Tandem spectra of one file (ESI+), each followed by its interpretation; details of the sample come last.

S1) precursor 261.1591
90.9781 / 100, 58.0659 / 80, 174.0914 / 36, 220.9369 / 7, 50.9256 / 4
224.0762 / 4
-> Likely formula C15H20N2O2 ([M+H]+, ion C15H21N2O2+). Likely class: Indoles and derivatives. A better scan would help confirm this. Confidence 0.87. It comes off at 4.0 min.
Ranked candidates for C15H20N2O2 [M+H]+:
  4-AcO-MET, CCN(C)CCc1c[nH]c2cccc(OC(C)=O)c12 0.25
  none of these 0.75
Peak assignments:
  m/z 58.0659 C3H8N+
  m/z 174.0914 C11H12NO+ (C4H9NO lost)

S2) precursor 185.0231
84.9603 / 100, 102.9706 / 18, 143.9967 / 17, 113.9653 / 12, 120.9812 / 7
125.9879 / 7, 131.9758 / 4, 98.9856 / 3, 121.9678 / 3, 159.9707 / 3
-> Reads as calcium adduct ion (CaC6H8N3Na+). Confidence 0.73. It comes off at 3.7 min.

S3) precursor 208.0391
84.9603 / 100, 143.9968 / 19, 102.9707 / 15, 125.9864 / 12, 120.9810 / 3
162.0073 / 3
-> Reads as calcium adduct ion (CaC7H10N3O2+). Confidence 0.80. It comes off at 4.0 min.

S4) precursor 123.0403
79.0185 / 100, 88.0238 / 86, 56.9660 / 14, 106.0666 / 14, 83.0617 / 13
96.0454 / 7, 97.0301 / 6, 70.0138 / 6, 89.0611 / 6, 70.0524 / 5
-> Formula: undetermined. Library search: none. It comes off at 3.9 min.

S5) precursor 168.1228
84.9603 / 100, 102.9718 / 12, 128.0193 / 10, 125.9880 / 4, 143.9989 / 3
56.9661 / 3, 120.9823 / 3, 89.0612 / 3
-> Composition C6H18NO4+; not identified further. Some main peaks are unassigned, so the spectrum may be mixed. It comes off at 3.6 min.

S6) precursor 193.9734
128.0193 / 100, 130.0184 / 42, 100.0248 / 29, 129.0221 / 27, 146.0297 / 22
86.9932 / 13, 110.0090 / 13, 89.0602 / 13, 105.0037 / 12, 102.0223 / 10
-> Formula: undetermined. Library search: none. It comes off at 3.8 min.

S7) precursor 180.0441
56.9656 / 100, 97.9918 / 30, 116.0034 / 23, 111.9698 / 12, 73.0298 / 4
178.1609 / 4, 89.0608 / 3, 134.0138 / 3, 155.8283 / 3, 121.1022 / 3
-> Reads as calcium adduct ion (CaC6H10N3O+). Confidence 0.90. It comes off at 3.8 min.

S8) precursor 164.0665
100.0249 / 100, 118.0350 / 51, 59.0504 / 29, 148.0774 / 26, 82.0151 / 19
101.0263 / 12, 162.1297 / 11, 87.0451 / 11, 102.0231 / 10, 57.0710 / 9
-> Reads as magnesium adduct ion (MgC6H10N3O+). A better scan would help confirm this. Confidence 0.88. It comes off at 4.0 min.

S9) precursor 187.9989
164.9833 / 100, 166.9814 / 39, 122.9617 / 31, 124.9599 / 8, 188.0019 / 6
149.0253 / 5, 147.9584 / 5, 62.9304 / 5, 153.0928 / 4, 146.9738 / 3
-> Reads as inorganic or metal-containing ion. Confidence 0.80. It comes off at 3.7 min.

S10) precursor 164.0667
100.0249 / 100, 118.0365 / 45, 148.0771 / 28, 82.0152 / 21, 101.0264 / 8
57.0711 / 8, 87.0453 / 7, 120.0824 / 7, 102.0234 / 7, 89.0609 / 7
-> Reads as magnesium adduct ion (MgC6H10N3O+). A better scan would help confirm this. Confidence 0.88. It comes off at 3.5 min.

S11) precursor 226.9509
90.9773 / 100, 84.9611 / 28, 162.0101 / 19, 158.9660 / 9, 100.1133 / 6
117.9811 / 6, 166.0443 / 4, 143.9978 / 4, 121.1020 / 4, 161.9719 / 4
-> Reads as inorganic or metal-containing ion. Confidence 0.80. It comes off at 3.7 min.

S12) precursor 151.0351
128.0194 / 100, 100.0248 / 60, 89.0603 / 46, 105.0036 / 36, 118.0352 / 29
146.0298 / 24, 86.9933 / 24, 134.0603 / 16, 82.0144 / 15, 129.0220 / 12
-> Reads as magnesium adduct ion (MgC5H7N2O2+). Confidence 0.79. It comes off at 3.8 min.

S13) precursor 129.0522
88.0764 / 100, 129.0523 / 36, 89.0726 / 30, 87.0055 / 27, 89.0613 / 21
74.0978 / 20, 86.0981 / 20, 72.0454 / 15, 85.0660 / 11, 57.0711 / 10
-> Neutral losses: C3H6 to 87.0055. Small ions: 89.0613 C4H9O2+, 57.0711 C4H9+. Commonly read as 89.0613 (polyethylene glycol unit), though other structures fit. Formula: undetermined. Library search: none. It comes off at 3.5 min.

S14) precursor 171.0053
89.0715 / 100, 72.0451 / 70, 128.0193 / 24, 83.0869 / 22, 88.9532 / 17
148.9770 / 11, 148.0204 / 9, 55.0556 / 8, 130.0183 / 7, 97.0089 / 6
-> Formula: undetermined. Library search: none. It comes off at 3.6 min.

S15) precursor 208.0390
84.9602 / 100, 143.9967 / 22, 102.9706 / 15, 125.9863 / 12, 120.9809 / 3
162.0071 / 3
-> Reads as calcium adduct ion (CaC7H10N3O2+). Confidence 0.80. It comes off at 3.6 min.

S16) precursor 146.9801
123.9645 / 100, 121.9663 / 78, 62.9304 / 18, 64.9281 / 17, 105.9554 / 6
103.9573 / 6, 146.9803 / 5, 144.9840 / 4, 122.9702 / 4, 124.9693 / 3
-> Reads as inorganic or metal-containing ion. Confidence 0.80. It comes off at 3.8 min.

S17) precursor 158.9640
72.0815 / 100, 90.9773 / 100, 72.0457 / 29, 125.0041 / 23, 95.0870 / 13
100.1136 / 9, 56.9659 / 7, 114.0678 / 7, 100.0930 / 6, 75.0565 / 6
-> Formula: undetermined. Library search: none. It comes off at 3.5 min.

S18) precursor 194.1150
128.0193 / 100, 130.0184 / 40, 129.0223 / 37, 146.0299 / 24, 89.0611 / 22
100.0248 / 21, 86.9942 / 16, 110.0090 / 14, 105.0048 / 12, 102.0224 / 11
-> Ion formula probably C11H16NO2+. Some main peaks are unassigned, so the spectrum may be mixed. It comes off at 3.9 min.

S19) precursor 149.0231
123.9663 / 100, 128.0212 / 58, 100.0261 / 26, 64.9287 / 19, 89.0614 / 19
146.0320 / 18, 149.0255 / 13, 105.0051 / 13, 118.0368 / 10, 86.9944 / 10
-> Formula: undetermined. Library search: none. It comes off at 3.7 min.

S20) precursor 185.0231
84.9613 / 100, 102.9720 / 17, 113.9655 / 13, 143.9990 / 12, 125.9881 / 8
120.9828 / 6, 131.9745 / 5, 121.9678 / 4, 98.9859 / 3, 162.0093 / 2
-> Reads as calcium adduct ion (CaC6H8N3Na+). Confidence 0.73. It comes off at 4.0 min.

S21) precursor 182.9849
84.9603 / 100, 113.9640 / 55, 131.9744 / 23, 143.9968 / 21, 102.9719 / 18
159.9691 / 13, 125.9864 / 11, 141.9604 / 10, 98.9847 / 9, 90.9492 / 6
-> Reads as inorganic or metal-containing ion. Confidence 0.80. It comes off at 3.7 min.

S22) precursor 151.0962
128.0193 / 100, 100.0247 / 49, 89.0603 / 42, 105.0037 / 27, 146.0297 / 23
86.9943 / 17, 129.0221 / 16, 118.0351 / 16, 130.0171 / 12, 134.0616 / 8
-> Composition C6H15O4+; not identified further. Some main peaks are unassigned, so the spectrum may be mixed. It comes off at 3.9 min.

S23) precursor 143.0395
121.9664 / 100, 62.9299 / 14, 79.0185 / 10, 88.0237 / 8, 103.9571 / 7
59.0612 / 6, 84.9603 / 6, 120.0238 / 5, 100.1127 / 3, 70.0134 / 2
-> Formula: undetermined. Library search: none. It comes off at 3.5 min.

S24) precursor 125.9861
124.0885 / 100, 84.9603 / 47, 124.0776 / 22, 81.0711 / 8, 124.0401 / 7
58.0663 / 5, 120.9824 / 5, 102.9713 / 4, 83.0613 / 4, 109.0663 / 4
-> Formula: undetermined. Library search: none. It comes off at 3.5 min.

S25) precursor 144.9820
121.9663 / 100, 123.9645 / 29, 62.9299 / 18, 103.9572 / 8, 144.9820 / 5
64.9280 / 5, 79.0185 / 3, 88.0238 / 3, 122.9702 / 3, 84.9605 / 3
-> Reads as inorganic or metal-containing ion. Confidence 0.80. It comes off at 3.6 min.

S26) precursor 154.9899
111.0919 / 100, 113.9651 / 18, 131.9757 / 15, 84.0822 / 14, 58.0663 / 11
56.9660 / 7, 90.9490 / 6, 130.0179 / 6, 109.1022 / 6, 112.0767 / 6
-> Formula: undetermined. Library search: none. It comes off at 3.7 min.

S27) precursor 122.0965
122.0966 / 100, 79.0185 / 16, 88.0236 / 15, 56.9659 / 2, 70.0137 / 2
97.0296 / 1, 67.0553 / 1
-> Ion formula probably C8H12N+. It comes off at 3.8 min.

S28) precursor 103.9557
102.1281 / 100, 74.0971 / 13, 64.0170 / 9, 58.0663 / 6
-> Formula: undetermined. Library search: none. It comes off at 3.6 min.

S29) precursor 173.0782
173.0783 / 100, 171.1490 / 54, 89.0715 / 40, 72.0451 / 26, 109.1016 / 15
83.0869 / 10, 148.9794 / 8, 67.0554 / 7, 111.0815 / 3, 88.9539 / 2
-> Ion formula probably C6H14NaO4+. This spectrum alone may not be enough to confirm it. Some main peaks are unassigned, so the spectrum may be mixed. It comes off at 3.8 min.

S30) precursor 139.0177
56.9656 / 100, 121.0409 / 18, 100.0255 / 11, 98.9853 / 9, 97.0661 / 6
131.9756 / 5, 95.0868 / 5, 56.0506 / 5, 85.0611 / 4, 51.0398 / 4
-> Reads as calcium adduct ion (CaC4H7N2O+). A better scan would help confirm this. Confidence 0.90. It comes off at 3.6 min.

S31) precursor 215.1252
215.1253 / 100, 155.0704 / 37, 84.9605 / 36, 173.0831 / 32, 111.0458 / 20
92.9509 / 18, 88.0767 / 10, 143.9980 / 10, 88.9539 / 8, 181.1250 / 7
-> Formula: undetermined. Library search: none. It comes off at 4.0 min.

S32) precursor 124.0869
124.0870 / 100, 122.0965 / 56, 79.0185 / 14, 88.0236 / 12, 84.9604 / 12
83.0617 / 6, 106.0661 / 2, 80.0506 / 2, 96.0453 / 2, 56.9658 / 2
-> Small ions: 83.0617 C4H7N2+. Formula: undetermined. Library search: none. It comes off at 3.6 min.

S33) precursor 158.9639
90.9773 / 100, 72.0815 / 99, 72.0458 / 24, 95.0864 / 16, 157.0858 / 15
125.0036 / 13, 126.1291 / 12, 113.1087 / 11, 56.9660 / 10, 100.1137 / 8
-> Formula: undetermined. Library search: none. It comes off at 4.0 min.

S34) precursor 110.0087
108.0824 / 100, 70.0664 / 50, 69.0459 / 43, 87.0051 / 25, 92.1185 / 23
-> Formula: undetermined. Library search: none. It comes off at 4.0 min.

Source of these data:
Source given for the study: Law enforcement seizures, Powder
This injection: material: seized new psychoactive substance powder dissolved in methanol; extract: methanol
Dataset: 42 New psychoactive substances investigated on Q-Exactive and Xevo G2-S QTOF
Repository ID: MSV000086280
